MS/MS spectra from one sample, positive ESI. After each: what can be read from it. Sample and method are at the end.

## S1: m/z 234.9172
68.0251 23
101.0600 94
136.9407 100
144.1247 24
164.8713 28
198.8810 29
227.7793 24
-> Neutral losses: H3PO4 to 136.9407. The spectrum may be mixed. tR 22.4 min. Collision energy 35.

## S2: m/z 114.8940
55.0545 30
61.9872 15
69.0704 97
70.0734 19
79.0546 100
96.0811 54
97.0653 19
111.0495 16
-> No confident match or formula. tR 22.4 min. Collision energy 35.

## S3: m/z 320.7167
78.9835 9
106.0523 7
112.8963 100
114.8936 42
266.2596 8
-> Reads as inorganic or metal-containing ion. This scan alone may not settle the call. Confidence 0.78. tR 22.4 min. Collision energy 35.

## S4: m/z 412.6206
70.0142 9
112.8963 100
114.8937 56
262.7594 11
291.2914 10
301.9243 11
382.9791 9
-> Reads as inorganic or metal-containing ion. This scan alone may not settle the call. Confidence 0.78. tR 22.4 min. Collision energy 35.

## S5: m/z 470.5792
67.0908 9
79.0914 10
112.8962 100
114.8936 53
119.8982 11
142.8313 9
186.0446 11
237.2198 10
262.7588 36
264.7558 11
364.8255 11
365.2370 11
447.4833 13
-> Reads as inorganic or metal-containing ion. Confidence 0.80. tR 22.4 min. Collision energy 35.

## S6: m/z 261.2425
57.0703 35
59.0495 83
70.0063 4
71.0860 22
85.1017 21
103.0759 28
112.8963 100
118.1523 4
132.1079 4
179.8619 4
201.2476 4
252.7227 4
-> Likely formula C15H32O3 ([M+H]+, ion C15H33O3+). Confidence 0.95. tR 22.4 min. Collision energy 35.
Ranked candidates for C15H32O3 [M+H]+: 45% 1-[2-(2-methoxyethoxy)ethoxy]decane, CCCCCCCCCCOCCOCCOC | 55% none of these
Peaks: 103.0759 = C5H11O2+ | 85.1017 = C6H13+ | 71.0860 = C5H11+ | 59.0495 = C3H7O+ | 57.0703 = C4H9+

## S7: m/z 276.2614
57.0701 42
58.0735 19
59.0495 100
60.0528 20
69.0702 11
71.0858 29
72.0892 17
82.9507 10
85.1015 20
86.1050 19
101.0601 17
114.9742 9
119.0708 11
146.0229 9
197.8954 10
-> Likely formula C16H34O3 ([M+H]+, ion C16H35O3+). What was isolated is the M+1 isotope of that ion. Confidence 0.91. tR 22.4 min. Collision energy 35.

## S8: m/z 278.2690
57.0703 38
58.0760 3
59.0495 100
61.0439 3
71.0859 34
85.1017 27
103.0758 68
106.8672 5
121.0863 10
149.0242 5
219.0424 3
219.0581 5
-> Tentatively 1-[2-(2-methoxyethoxy)ethoxy]decane, CCCCCCCCCCOCCOCCOC or a related isomer (C15H32O3, [M+NH4]+). Class: Organooxygen compounds. Confidence 0.52. tR 22.4 min. Collision energy 35.
Ranked candidates for C15H32O3 [M+NH4]+: 52% 1-[2-(2-methoxyethoxy)ethoxy]decane, CCCCCCCCCCOCCOCCOC | 4% 2-(1-decoxypropan-2-yloxy)ethanol, CCCCCCCCCCOCC(C)OCCO | 44% none of these
Peaks: 121.0863 = C5H13O3+ | 103.0758 = C5H11O2+ | 85.1017 = C6H13+ | 71.0859 = C5H11+ | 59.0495 = C3H7O+ | 57.0703 = C4H9+

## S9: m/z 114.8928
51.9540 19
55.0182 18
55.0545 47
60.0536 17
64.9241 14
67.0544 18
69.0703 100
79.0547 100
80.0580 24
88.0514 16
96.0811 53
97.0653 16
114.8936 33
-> Unknown. tR 22.5 min. Collision energy 35.

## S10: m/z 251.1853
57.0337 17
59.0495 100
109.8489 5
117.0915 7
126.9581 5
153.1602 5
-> Tentatively Tetrapropylene glycol, CC(O)COC(C)COC(C)COC(C)CO or a related isomer (C12H26O5, [M+H]+). Confidence 0.51. tR 22.5 min. Collision energy 35.
Ranked candidates for C12H26O5 [M+H]+: 32% Tetrapropylene glycol, CC(O)COC(C)COC(C)COC(C)CO | 7% CC(O)COCC(C)OC(C)COCC(C)O | 6% 1-[2-[2-(2-hydroxypropoxy)propoxy]propoxy]propan-2-ol, CC(O)COCC(C)OCC(C)OCC(C)O | 4% 3-[3-[3-(3-hydroxypropoxy)propoxy]propoxy]propan-1-ol, OCCCOCCCOCCCOCCCO | 51% none of these
Peaks: 117.0915 = C6H13O2+ | 59.0495 = C3H7O+ | 57.0337 = C3H5O+

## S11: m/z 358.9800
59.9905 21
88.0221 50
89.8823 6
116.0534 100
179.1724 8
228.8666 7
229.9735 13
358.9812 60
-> Reads as aluminium adduct ion (AlC15H8O7S+). Confidence 0.62. tR 22.5 min. Collision energy 35.

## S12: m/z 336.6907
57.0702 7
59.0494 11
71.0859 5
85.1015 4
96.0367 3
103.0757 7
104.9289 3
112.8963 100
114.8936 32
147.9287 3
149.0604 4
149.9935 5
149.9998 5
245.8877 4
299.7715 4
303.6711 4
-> Reads as inorganic or metal-containing ion. Confidence 0.80. tR 22.5 min. Collision energy 35.

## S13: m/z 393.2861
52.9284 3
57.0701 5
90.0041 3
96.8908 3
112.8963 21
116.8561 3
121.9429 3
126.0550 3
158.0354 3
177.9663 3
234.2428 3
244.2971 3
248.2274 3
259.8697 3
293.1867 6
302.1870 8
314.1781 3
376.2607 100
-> Tentative composition C21H37N4O3+. This scan alone may not settle the call. Confidence 0.72. tR 22.5 min. Collision energy 35.
Peaks: 376.2607 = C21H34N3O3+ loss of NH3 | 293.1867 = C16H25N2O3+ | 57.0701 = C4H9+

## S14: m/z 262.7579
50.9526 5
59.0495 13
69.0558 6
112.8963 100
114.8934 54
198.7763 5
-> Reads as inorganic or metal-containing ion. This scan alone may not settle the call. Confidence 0.78. tR 22.5 min. Collision energy 35.

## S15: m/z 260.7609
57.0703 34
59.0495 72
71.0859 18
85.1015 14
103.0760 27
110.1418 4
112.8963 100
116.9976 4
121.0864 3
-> Not annotated. The spectrum may be mixed. tR 22.5 min. Collision energy 35.

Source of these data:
Sample origin: Vibrio cholerae
Mass spectrometer: Thermo Fusion Orbitrap
Study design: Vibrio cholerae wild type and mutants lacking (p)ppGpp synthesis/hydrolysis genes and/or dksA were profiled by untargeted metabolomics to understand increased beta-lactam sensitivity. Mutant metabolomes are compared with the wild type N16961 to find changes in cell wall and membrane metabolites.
Material: bacterial cells
Method: hilic pos
Strain: N16961 background
Sample: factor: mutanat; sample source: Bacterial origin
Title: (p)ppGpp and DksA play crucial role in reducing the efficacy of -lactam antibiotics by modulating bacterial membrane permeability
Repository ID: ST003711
